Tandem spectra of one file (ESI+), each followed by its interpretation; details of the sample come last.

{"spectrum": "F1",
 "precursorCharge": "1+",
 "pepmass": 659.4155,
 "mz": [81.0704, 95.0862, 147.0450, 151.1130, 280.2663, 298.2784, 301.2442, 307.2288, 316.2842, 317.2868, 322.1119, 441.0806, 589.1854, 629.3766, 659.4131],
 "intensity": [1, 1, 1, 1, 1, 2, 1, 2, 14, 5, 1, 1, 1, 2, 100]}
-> Tentative composition C36H60NaO9+. Another ion of the same compound would help confirm this. Retention time: 282 s.

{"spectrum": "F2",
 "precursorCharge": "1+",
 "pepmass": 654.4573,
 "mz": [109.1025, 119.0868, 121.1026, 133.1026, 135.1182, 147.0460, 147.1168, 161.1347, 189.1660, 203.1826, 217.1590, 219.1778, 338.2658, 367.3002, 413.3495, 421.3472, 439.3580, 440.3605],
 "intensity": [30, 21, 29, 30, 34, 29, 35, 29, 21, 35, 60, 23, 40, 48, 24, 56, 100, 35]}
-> Composition C36H64NO9+; not identified further. A better scan would help confirm this. Some main peaks are unassigned, so the spectrum may be mixed. Retention time: 282 s.

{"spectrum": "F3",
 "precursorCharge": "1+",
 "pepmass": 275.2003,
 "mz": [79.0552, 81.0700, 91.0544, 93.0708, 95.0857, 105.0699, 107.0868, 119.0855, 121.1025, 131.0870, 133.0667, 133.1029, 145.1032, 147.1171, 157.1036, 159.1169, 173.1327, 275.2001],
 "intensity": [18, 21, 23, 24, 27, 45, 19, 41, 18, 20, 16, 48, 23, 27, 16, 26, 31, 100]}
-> Likely formula C18H28O3 ([M+H-H2O]+, ion C18H27O2+). A better scan would help confirm this. Retention time: 282 s.

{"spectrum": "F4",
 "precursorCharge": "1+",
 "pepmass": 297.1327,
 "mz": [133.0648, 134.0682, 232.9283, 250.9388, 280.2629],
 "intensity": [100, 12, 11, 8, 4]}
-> Likely formula C15H20O6 ([M+H]+, ion C15H21O6+). Retention time: 284 s.

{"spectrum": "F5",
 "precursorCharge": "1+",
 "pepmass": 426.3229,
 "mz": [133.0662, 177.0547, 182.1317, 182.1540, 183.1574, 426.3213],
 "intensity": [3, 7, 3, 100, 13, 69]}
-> Candidate ion formulas, none certain: C24H44NO5+ 0.32. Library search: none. Retention time: 285 s.

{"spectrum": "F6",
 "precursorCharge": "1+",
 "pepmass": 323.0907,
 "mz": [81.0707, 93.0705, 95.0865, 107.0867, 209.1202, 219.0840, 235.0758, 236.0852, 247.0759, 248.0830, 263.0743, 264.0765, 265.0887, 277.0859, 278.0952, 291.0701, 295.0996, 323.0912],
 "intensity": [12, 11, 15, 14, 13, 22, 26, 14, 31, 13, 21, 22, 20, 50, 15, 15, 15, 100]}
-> Losses from the precursor: CH2O2 to 277.0859. Composition C19H15O5+; not identified further. A better scan would help confirm this. Retention time: 287 s.

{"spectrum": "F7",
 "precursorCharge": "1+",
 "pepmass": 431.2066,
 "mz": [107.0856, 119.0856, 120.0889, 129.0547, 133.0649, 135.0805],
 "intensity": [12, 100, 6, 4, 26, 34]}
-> Main product ions: 135.0805 C9H11O+, 133.0649 C9H9O+, 119.0856 C9H11+, 107.0856 C8H11+. Tentative composition C24H31O7+. Retention time: 288 s.

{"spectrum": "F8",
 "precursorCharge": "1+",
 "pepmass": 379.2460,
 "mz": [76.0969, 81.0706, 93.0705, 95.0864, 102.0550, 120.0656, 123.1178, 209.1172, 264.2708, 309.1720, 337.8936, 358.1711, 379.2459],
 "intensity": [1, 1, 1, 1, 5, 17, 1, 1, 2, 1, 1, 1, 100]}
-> Composition C20H36NaO5+; not identified further. Another ion of the same compound would help confirm this. Retention time: 288 s.

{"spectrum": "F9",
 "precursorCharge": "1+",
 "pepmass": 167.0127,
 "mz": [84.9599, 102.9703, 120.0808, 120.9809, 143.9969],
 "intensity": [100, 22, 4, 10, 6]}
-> Probably not a sample metabolite as such: calcium adduct ion, CaC5H7N2O2+. Retention time: 290 s.

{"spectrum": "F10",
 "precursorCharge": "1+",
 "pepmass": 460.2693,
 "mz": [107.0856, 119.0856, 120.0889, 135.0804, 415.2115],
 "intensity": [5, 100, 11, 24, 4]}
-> Likely formula C26H34O6 ([M+NH4]+, ion C26H38NO6+). A better scan would help confirm this. Retention time: 290 s.

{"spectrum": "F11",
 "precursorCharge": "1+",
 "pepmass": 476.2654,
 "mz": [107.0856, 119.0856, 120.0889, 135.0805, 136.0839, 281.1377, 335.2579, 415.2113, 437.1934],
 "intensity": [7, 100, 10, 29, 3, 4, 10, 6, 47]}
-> Fragments with one fitting formula: 135.0805 C9H11O+, 119.0856 C9H11+, 107.0856 C8H11+. No confident formula. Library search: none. Retention time: 291 s.

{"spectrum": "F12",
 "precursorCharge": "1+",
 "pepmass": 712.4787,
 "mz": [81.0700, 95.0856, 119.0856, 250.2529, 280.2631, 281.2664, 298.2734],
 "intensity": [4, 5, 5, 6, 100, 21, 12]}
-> Candidate ion formulas, none certain: C42H66NO8+ 0.38. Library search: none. Retention time: 291 s.

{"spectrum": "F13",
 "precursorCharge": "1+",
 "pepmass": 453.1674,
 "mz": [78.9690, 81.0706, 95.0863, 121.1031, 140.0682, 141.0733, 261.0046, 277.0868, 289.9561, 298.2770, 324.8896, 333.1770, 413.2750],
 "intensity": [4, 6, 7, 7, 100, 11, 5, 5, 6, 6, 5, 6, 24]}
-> Tentative composition C24H30KO6+. A better scan would help confirm this. Retention time: 291 s.

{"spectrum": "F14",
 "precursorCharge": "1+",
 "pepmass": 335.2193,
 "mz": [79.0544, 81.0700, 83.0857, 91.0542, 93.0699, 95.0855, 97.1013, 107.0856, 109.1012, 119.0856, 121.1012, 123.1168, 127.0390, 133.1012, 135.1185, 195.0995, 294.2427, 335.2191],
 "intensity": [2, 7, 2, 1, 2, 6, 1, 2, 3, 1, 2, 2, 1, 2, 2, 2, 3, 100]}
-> Fragments: 195.0995 C9H16NaO3+, 109.1012 C8H13+, 95.0855 C7H11+, 93.0699 C7H9+, 83.0857 C6H11+, 81.0700 C6H9+. Likely formula C18H32O4 ([M+Na]+, ion C18H32NaO4+). Retention time: 292 s.

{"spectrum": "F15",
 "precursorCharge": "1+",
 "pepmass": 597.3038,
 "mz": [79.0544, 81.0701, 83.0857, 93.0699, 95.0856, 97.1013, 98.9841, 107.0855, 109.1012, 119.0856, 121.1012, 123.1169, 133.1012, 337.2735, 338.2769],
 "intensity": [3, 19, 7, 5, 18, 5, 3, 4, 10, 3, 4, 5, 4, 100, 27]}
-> Main product ions: 337.2735 C21H37O3+, 109.1012 C8H13+, 95.0856 C7H11+, 93.0699 C7H9+, 83.0857 C6H11+, 81.0701 C6H9+. Tentatively the lipid LPI 18:2 (C27H49O12P, [M+H]+). Retention time: 292 s.

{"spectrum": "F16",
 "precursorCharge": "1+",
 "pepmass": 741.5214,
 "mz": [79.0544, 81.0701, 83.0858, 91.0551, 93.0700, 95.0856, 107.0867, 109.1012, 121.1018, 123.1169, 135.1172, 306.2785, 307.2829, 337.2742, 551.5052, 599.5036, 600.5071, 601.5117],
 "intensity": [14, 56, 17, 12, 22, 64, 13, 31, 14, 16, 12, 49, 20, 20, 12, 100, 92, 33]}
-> Fragments with one fitting formula: 109.1012 C8H13+, 95.0856 C7H11+, 81.0701 C6H9+. No confident formula. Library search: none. Retention time: 294 s.

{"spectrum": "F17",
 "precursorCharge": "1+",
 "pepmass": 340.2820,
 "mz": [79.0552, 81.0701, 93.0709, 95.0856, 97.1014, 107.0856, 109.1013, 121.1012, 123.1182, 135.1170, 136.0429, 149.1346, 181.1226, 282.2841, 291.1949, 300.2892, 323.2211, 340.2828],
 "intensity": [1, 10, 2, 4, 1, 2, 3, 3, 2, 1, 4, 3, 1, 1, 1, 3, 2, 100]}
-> Tentative composition C18H39NNaO3+. A better scan would help confirm this. Retention time: 295 s.

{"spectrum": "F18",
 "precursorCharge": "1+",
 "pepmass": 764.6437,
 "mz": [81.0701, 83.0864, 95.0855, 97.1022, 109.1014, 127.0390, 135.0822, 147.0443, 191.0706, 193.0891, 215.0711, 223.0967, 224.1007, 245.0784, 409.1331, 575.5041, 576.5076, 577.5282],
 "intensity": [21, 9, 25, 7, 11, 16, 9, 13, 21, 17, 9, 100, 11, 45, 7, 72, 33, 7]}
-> Fragments with one fitting formula: 127.0390 C6H7O3+, 95.0855 C7H11+, 81.0701 C6H9+. No confident formula. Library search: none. Retention time: 295 s.

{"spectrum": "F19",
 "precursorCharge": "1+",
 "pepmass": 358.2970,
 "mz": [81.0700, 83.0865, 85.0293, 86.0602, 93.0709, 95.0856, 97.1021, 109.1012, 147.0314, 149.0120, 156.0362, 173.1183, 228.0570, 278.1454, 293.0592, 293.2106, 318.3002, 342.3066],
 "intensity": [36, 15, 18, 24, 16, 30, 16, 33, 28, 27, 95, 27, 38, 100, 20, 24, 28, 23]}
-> Tentative composition C20H40NO4+. A better scan would help confirm this. Retention time: 296 s.

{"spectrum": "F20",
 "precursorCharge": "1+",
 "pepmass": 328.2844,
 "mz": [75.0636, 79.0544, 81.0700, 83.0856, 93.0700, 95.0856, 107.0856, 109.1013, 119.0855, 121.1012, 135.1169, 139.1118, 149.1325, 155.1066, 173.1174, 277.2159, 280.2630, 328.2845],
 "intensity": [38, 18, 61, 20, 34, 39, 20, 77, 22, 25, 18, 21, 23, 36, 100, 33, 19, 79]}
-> Composition C19H38NO3+; not identified further. A better scan would help confirm this. Retention time: 296 s.

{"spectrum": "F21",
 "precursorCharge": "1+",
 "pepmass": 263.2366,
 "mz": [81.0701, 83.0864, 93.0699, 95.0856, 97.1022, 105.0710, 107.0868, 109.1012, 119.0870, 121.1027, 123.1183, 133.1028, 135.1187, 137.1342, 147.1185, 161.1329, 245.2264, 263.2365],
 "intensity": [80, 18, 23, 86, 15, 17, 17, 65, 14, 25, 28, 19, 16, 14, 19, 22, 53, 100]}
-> Losses from the precursor: H2O to 245.2264. Composition C18H31O+; not identified further. A better scan would help confirm this. Retention time: 297 s.

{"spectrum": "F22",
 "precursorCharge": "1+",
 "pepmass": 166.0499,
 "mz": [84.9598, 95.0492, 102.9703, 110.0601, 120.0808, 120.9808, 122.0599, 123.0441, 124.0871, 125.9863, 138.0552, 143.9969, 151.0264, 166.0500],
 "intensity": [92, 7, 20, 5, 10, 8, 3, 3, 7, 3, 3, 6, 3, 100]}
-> Probably not a sample metabolite as such: calcium adduct ion, CaC2H12N3O3+. Retention time: 297 s.

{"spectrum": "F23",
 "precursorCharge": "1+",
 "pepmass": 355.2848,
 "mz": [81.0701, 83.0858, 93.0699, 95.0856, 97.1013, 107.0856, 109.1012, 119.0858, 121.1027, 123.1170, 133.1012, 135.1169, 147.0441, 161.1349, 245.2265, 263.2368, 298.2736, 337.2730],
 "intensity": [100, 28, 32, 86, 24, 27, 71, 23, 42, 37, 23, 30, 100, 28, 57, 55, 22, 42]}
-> Fragments: 337.2730 C21H37O3+, 263.2368 C18H31O+, 245.2265 C18H29+, 109.1012 C8H13+, 95.0856 C7H11+, 81.0701 C6H9+. Composition C21H39O4+; not identified further. Retention time: 298 s.

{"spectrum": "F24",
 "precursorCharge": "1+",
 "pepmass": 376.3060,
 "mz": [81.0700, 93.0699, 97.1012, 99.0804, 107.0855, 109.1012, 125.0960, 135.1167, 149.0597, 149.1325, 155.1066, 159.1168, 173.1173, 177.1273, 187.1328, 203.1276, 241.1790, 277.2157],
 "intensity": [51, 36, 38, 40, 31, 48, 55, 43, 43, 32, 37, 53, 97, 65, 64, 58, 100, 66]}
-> Peaks explained: 277.2157 C18H29O2+, 187.1328 C10H19O3+, 177.1273 C12H17O+, 173.1173 C9H17O3+. Likely formula C20H38O5 ([M+NH4]+, ion C20H42NO5+). Likely class: Fatty Acyls. Retention time: 298 s.

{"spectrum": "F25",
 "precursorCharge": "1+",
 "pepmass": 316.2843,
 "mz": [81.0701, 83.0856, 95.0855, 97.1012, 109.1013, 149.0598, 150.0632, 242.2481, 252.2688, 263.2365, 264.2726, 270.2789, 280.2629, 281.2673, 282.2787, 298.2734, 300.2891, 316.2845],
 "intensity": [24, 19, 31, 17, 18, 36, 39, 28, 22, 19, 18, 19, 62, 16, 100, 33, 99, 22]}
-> Losses from the precursor: H2O to 298.2734, 2 H2O to 280.2629, CH2O2 to 270.2789, CH2O2 + H2O to 252.2688. Composition C18H38NO3+; not identified further. Retention time: 299 s.

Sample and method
Source: Zea mays
Mass spectrometer: Q-Exactive
Preparation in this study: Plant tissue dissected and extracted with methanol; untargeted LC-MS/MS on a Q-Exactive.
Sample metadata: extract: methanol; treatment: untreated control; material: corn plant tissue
Title: Corn-Bacillus Interaction V
